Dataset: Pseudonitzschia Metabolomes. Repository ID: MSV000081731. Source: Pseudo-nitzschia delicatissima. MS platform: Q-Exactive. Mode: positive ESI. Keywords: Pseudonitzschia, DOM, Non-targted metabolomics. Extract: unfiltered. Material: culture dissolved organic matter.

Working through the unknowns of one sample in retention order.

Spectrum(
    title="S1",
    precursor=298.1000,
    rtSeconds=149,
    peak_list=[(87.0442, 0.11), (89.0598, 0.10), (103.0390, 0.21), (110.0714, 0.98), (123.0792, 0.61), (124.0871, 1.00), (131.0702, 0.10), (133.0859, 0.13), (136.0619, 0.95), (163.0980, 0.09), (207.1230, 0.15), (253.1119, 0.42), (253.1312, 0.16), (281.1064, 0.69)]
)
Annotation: Fragments with one fitting formula: 124.0871 C6H10N3+, 110.0714 C5H8N3+, 103.0390 C4H7O3+, 89.0598 C4H9O2+, 87.0442 C4H7O2+.

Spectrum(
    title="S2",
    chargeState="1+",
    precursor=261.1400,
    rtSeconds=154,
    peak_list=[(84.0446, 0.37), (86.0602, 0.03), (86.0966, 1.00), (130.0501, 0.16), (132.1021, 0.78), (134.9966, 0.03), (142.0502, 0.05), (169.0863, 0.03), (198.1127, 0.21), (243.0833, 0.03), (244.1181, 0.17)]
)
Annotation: Fragments with one fitting formula: 132.1021 C6H14NO2+, 86.0966 C5H12N+, 84.0446 C4H6NO+.

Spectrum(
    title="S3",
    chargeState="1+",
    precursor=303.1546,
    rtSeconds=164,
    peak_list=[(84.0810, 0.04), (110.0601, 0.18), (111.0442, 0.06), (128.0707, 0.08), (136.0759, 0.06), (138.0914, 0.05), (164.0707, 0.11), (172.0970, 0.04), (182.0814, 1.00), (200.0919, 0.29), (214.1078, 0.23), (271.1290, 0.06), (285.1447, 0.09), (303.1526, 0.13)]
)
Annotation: Ranked ion formulas (unconfirmed): C13H23N2O6+ (100% of fragment height). Top candidate: [M+H]+ of C13H22N2O6. Assuming C13H23N2O6+: assigned ions: 285.1447 C13H21N2O5+, 271.1290 C12H19N2O5+, 214.1078 C10H16NO4+, 200.0919 C9H14NO4+, 182.0814 C9H12NO3+, 164.0707 C9H10NO2+, 138.0914 C8H12NO+, 136.0759 C8H10NO+, 128.0707 C6H10NO2+, 111.0442 C6H7O2+, 110.0601 C6H8NO+.

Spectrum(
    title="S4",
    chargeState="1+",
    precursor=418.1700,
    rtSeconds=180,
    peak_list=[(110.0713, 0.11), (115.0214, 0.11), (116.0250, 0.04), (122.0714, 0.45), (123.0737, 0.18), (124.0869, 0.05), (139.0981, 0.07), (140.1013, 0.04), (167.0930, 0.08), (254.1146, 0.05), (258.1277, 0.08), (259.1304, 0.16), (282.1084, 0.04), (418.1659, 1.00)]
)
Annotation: Fragments with one fitting formula: 167.0930 C7H11N4O+, 139.0981 C6H11N4+, 124.0869 C6H10N3+, 122.0714 C6H8N3+, 110.0713 C5H8N3+.

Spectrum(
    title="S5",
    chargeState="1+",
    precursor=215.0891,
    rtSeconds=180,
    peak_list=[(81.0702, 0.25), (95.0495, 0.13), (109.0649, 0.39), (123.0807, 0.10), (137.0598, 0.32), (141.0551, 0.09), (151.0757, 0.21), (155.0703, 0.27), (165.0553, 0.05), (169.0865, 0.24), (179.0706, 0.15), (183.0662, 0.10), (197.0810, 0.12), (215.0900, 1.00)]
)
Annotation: Best ion formula, uncertain: C8H16NaO5+. This spectrum alone may not be enough to confirm it.
Fragment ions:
  81.0702: C6H9+
  95.0495: C6H7O+
  109.0649: C7H9O+
  123.0807: C8H11O+ (H5NaO4 lost)
  137.0598: C8H9O2+ (H7NaO3 lost)
  141.0551: C7H9O3+ (CH7NaO2 lost)
  155.0703: C8H11O3+ (H5NaO2 lost)
  215.0900: C8H16NaO5+ (precursor)

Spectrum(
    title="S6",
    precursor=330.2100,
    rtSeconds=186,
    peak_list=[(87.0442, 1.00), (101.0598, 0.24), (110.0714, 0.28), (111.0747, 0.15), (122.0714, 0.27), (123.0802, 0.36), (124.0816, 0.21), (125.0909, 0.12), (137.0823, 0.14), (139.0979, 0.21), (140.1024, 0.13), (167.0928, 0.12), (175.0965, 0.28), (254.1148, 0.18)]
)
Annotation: Fragments with one fitting formula: 122.0714 C6H8N3+, 110.0714 C5H8N3+, 101.0598 C5H9O2+, 87.0442 C4H7O2+.

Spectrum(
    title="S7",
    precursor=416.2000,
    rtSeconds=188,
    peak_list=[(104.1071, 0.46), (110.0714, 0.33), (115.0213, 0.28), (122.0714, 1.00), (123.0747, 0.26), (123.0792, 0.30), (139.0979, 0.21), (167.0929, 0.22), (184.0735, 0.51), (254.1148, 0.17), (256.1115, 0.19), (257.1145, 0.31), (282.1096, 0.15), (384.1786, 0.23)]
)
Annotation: Fragments with one fitting formula: 167.0929 C7H11N4O+, 139.0979 C6H11N4+, 122.0714 C6H8N3+, 110.0714 C5H8N3+, 104.1071 C5H14NO+.

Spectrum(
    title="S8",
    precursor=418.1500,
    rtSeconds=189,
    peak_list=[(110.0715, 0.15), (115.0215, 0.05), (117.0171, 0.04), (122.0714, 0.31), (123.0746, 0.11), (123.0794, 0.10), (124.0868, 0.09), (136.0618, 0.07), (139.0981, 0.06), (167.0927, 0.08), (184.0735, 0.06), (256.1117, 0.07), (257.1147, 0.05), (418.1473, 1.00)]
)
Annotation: Fragments with one fitting formula: 139.0981 C6H11N4+, 136.0618 C5H6N5+, 124.0868 C6H10N3+, 122.0714 C6H8N3+, 110.0715 C5H8N3+.

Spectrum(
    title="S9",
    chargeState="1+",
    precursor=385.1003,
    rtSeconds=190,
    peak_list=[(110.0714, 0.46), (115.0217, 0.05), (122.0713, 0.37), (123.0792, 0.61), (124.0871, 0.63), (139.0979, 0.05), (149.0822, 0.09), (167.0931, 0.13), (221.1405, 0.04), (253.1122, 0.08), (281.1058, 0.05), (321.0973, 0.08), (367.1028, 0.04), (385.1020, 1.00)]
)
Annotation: Fragments with one fitting formula: 139.0979 C6H11N4+, 124.0871 C6H10N3+, 122.0713 C6H8N3+, 110.0714 C5H8N3+. Ranked ion formulas (unconfirmed): C15H21N4O4S2+ (94% of fragment height).

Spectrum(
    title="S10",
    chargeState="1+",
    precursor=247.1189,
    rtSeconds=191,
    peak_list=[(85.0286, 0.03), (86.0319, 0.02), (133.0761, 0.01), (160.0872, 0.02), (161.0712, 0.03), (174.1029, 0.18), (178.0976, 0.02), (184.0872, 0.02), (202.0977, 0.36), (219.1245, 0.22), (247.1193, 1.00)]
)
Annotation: Likely formula C12H14N4O2 ([M+H]+, ion C12H15N4O2+).
Fragment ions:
  85.0286: C4H5O2+
  160.0872: C9H10N3+ (C3H5NO2 lost)
  161.0712: C9H9N2O+ (C3H6N2O lost)
  174.1029: C10H12N3+ (C2H3NO2 lost)
  178.0976: C9H12N3O+ (C3H3NO lost)
  184.0872: C11H10N3+ (CH5NO2 lost)
  202.0977: C11H12N3O+ (CH3NO lost)
  219.1245: C11H15N4O+ (CO lost)
  247.1193: C12H15N4O2+ (precursor)

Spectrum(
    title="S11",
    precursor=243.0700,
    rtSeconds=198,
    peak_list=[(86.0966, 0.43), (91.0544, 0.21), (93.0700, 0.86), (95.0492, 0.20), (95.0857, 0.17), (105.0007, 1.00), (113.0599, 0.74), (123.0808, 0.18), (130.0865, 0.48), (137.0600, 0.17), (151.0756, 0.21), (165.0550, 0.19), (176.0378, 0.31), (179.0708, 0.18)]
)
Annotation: Fragments with one fitting formula: 123.0808 C8H11O+, 113.0599 C6H9O2+, 95.0857 C7H11+, 95.0492 C6H7O+, 93.0700 C7H9+, 91.0544 C7H7+.

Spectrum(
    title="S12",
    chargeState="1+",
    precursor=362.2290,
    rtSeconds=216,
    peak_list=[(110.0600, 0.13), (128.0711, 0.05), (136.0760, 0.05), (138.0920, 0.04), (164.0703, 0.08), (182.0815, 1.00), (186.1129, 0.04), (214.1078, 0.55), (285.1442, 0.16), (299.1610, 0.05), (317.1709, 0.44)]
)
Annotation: Best ion formula, uncertain: C16H32N3O6+. Another ion of the same compound would help confirm this.
Fragment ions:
  110.0600: C6H8NO+
  128.0711: C6H10NO2+
  136.0760: C8H10NO+
  164.0703: C9H10NO2+
  182.0815: C9H12NO3+
  186.1129: C9H16NO3+
  214.1078: C10H16NO4+
  285.1442: C13H21N2O5+ (C3H11NO lost)
  299.1610: C14H23N2O5+ (C2H9NO lost)
  317.1709: C14H25N2O6+ (C2H7N lost)

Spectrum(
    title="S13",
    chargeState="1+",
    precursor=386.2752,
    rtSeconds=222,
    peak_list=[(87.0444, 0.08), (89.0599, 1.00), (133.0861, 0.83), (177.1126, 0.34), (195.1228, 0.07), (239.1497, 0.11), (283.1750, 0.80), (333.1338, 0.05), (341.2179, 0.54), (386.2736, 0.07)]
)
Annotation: Best ion formula, uncertain: C17H40NO8+.
Fragment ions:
  87.0444: C4H7O2+
  89.0599: C4H9O2+
  133.0861: C6H13O3+
  177.1126: C8H17O4+
  195.1228: C8H19O5+
  239.1497: C10H23O6+
  283.1750: C12H27O7+
  341.2179: C15H33O8+ (C2H7N lost)
  386.2736: C17H40NO8+ (precursor)

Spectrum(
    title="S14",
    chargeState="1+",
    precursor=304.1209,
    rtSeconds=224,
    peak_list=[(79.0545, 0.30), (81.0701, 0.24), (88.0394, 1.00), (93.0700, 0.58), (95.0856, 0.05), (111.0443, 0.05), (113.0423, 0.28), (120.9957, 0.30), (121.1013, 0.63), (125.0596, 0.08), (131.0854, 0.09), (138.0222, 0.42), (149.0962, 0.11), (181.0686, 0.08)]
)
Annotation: Best ion formula, uncertain: C13H22NO5S+.
Fragment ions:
  79.0545: C6H7+
  81.0701: C6H9+
  88.0394: C3H6NO2+
  93.0700: C7H9+
  95.0856: C7H11+
  111.0443: C6H7O2+
  113.0423: C6H9S+
  120.9957: C3H5O3S+
  121.1013: C9H13+
  125.0596: C7H9O2+
  131.0854: C10H11+
  138.0222: C3H8NO3S+
  149.0962: C10H13O+
  181.0686: C10H13OS+

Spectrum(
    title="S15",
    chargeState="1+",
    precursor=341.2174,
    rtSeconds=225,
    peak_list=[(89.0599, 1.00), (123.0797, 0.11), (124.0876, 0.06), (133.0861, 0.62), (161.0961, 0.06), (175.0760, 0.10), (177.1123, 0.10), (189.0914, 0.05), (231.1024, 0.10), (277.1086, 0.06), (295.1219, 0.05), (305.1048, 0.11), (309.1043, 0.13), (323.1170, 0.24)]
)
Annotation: Likely formula C15H32O8 ([M+H]+, ion C15H33O8+).
Fragment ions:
  89.0599: C4H9O2+
  123.0797: C8H11O+
  133.0861: C6H13O3+
  161.0961: C11H13O+
  175.0760: C11H11O2+
  177.1123: C8H17O4+
Chance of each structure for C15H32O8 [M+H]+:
  COCCOCCOCCOCCOCCOCCOCCO 33%
  OCCCOCCOCCOCCOCCOCCOCCO 4%
  other 63%
